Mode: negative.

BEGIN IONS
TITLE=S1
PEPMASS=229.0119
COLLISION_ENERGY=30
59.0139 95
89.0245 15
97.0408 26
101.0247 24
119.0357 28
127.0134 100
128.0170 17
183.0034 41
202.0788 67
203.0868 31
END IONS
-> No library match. No formula scored well. By mass alone: 101.0247 C4H5O3-, 97.0408 C4H5N2O-, 89.0245 C3H5O3-, 59.0139 C2H3O2-. The spectrum may be mixed. tR 3.1 min.

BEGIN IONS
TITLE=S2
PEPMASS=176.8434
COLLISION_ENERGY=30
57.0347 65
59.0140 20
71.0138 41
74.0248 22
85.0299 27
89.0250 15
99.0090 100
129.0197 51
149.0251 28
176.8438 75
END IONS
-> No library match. No formula scored well. The spectrum may be mixed. tR 3.1 min.

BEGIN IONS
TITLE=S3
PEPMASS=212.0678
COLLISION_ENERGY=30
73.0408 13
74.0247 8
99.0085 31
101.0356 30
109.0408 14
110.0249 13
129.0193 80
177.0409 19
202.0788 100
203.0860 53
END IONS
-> Tentative composition C8H10N3O4-. The spectrum may be mixed. tR 3.1 min.
Peak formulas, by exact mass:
129.0193 C5H5O4- (C3H5N3 lost)
110.0249 C5H4NO2-
109.0408 C5H5N2O-
101.0356 C3H5N2O2-
99.0085 C4H3O3-
74.0247 C2H4NO2-
73.0408 C2H5N2O-

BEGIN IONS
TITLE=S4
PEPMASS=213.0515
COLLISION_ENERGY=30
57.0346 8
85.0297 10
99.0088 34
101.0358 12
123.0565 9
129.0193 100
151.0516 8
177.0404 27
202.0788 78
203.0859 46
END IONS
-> Tentative composition C8H9N2O5-. The spectrum may be mixed. tR 3.1 min.
Peak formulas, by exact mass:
151.0516 C7H7N2O2- (CH2O3 lost)
129.0193 C5H5O4- (C3H4N2O lost)
123.0565 C6H7N2O- (C2H2O4 lost)
101.0358 C3H5N2O2-
99.0088 C4H3O3-
85.0297 C4H5O2-
57.0346 C3H5O-

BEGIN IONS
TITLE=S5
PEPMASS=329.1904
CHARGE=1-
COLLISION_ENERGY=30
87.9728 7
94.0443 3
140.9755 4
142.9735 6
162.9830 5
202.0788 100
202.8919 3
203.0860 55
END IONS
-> Probably not a sample metabolite as such: copper adduct ion, CuC18H34O-. tR 3.1 min.

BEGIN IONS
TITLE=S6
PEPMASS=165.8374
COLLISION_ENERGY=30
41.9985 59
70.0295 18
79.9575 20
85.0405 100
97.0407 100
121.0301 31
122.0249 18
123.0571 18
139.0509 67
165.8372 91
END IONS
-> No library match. No formula scored well. The spectrum may be mixed. tR 3.1 min.

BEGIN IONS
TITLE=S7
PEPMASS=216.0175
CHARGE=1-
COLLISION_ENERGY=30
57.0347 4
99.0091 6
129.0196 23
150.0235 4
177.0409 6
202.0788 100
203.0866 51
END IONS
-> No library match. No formula scored well. By mass alone: 99.0091 C4H3O3-. tR 3.1 min.

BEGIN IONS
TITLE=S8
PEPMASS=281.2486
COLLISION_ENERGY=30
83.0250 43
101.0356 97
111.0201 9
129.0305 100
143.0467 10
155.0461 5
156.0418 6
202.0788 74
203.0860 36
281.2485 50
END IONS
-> Tentative composition C18H33O2-. This scan alone may not settle the call. Much of the strong signal is not assigned to this ion. tR 3.1 min.

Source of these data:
Acquired on: Thermo Orbitrap Exploris 120
Run type: pooled QC
Sample: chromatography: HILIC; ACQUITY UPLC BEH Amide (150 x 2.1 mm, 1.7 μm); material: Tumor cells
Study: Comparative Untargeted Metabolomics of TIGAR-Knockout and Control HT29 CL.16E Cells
